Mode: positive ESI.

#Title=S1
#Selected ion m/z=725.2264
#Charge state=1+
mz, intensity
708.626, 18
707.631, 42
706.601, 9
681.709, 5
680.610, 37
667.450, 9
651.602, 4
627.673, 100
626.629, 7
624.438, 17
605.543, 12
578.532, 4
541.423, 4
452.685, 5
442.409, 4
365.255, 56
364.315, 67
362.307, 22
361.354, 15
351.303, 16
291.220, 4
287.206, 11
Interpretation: Ion formula probably C33H41O18+. A better scan would help confirm this. Some main peaks are unassigned, so the spectrum may be mixed. RT = 61.3 min

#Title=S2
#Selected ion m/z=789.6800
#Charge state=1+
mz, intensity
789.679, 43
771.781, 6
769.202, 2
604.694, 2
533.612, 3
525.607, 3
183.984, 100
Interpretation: Ion formula probably C45H94N2O6P+. A better scan would help confirm this. Some main peaks are unassigned, so the spectrum may be mixed. RT = 61.3 min

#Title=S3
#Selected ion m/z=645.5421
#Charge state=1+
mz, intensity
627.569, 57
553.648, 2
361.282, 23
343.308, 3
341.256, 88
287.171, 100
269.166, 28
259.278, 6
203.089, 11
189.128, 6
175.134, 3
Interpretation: Ion formula probably C41H73O5+. A better scan would help confirm this. Some main peaks are unassigned, so the spectrum may be mixed. RT = 61.5 min

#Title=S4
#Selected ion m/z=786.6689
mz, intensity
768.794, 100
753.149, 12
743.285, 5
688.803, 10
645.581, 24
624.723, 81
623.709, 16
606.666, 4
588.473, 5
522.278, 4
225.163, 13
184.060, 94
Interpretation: Ion formula probably C46H90NO8+. The selected precursor is its M+2 isotope peak. RT = 61.2 min

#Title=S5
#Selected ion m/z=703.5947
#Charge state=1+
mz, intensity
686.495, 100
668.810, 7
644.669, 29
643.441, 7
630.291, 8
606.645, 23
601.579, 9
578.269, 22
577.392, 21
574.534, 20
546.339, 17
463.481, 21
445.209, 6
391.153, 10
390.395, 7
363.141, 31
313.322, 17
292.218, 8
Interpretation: Ion formula probably C43H79N2O5+. Another ion of the same compound would help confirm this. RT = 61.6 min

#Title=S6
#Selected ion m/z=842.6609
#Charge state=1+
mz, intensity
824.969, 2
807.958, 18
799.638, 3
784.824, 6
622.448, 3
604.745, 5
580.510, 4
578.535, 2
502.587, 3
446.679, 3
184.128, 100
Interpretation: Composition C48H93NO8P+; not identified further. A better scan would help confirm this. Some main peaks are unassigned, so the spectrum may be mixed. RT = 61.2 min

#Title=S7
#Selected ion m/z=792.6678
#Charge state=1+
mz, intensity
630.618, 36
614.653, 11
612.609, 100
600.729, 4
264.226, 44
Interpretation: A weak lead: HexCer 42:2;O2, C48H91NO8, [M+H-H2O]+. RT = 61.3 min.
Assigned peaks: 630.618 C42H80NO2+; 612.609 C42H78NO+

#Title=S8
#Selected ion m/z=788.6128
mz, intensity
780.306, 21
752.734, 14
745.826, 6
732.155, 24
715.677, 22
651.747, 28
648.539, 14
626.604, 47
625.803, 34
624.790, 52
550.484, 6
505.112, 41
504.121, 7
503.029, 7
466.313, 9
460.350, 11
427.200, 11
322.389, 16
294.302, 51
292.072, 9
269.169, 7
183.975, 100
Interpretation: Ion formula probably C44H87NO8P+. RT = 61.4 min

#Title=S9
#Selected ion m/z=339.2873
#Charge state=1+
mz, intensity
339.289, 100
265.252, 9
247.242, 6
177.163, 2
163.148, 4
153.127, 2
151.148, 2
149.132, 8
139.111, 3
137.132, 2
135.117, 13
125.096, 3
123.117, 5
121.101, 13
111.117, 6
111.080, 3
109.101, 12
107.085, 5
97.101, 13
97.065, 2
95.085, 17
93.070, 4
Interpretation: Likely formula C21H40O4 ([M+H-H2O]+, ion C21H39O3+). RT = 61.2 min.
Assigned peaks: 339.289 precursor; 265.252 C18H33O+; 247.242 C18H31+; 177.163 C13H21+; 163.148 C12H19+; 153.127 C10H17O+; 151.148 C11H19+; 149.132 C11H17+; 139.111 C9H15O+; 137.132 C10H17+; 135.117 C10H15+; 125.096 C8H13O+; 123.117 C9H15+; 121.101 C9H13+; 111.117 C8H15+; 111.080 C7H11O+; 109.101 C8H13+; 107.085 C8H11+; 97.101 C7H13+; 97.065 C6H9O+; 95.085 C7H11+; 93.070 C7H9+

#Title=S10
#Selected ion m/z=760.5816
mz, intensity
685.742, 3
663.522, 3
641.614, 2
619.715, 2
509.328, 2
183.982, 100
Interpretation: Composition C42H83NO8P+; not identified further. A better scan would help confirm this. Some main peaks are unassigned, so the spectrum may be mixed. RT = 61.5 min

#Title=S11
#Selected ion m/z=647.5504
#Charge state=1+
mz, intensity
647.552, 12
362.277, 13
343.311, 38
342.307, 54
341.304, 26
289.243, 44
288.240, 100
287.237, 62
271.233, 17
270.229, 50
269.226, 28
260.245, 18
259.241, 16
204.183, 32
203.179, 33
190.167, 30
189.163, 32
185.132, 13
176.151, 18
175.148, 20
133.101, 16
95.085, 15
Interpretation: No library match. Formula: undetermined. Fragments with one fitting formula: 133.101 C10H13+, 95.085 C7H11+. RT = 61.6 min

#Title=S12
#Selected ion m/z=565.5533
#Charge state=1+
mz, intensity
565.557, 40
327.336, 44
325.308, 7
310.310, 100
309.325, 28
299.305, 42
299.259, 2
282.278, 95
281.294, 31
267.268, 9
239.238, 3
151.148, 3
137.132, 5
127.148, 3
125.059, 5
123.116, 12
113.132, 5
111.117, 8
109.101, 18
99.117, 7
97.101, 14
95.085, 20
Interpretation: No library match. Formula: undetermined. Fragments with one fitting formula: 137.132 C10H17+, 123.116 C9H15+, 111.117 C8H15+, 109.101 C8H13+, 99.117 C7H15+, 97.101 C7H13+, 95.085 C7H11+. RT = 61.4 min

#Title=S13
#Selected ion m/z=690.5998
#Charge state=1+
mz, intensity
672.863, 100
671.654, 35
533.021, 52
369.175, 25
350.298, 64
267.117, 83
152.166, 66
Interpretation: Ion formula probably C43H80NO5+. A better scan would help confirm this. RT = 61.5 min

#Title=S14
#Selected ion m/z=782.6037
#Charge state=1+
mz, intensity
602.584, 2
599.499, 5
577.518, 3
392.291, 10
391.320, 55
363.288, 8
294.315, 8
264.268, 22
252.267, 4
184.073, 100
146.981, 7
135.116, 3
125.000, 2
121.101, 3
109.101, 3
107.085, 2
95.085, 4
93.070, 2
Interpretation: Ion formula probably C45H85NO7P+. RT = 61.6 min.
Assigned peaks: 392.291 C20H43NO4P+; 391.320 C25H43O3+; 363.288 C23H39O3+; 294.315 C20H40N+; 264.268 C18H34N+; 252.267 C17H34N+; 184.073 C5H15NO4P+; 95.085 C7H11+

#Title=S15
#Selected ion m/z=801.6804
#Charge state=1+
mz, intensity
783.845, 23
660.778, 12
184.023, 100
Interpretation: Ion formula probably C46H94N2O6P+. A better scan would help confirm this. RT = 61.5 min

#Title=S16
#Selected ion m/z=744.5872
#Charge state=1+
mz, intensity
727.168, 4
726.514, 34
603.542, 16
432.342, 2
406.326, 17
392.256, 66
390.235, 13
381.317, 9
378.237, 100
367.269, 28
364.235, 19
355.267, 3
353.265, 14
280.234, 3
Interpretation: Ion formula probably C42H83NO7P+. A better scan would help confirm this. RT = 61.4 min

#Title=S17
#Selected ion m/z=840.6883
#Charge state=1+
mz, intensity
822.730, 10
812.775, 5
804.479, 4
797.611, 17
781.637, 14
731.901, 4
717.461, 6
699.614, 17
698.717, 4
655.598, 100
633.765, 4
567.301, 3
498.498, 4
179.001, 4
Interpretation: Ion formula probably C49H94NO9+. Another ion of the same compound would help confirm this. RT = 61.6 min

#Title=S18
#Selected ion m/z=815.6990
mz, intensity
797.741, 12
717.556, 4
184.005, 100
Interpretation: Ion formula probably C47H96N2O6P+. A better scan would help confirm this. RT = 61.1 min

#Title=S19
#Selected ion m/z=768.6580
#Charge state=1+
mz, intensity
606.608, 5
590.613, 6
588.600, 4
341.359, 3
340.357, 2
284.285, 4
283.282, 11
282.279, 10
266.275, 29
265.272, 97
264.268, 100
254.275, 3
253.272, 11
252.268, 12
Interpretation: Ion formula probably C46H88NO7+. The selected precursor is its M+2 isotope peak. RT = 61.2 min

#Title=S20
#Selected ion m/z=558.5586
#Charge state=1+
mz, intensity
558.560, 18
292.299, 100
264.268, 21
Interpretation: Likely formula C38H75NO3 ([M+H-2H2O]+, ion C38H72NO+). RT = 61.5 min.
Assigned peaks: 558.560 precursor; 292.299 C20H38N+; 264.268 C18H34N+

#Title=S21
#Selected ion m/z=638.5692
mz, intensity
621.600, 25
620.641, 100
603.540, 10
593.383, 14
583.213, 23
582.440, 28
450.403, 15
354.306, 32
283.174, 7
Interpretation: Ion formula probably C39H76NO5+. Some main peaks are unassigned, so the spectrum may be mixed. RT = 61.5 min

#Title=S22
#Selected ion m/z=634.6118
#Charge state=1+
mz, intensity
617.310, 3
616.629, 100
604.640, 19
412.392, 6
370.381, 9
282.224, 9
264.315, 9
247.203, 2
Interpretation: Composition C41H80NO3+; not identified further. A better scan would help confirm this. Some main peaks are unassigned, so the spectrum may be mixed. RT = 61.6 min

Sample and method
Organism or sample type: Mus musculus
Acquired on: LTQ Orbitrap Velos
Study design: Lipidomics of C57BL/6J mouse cortex after infection with wild-type West Nile virus, an E218A mutant, or mock inoculation with PBS. Samples were collected at 1, 2, 4 and 6 days after infection with 5 mice per group.
Sample: treatment: mock (PBS); material: brain cortex; extract: MPLEx chloroform/methanol, lipid phase; time: 1 days; strain: C57BL/6J; method: LC-MS/MS lipidomics, positive mode, C18 150 mm
Dataset: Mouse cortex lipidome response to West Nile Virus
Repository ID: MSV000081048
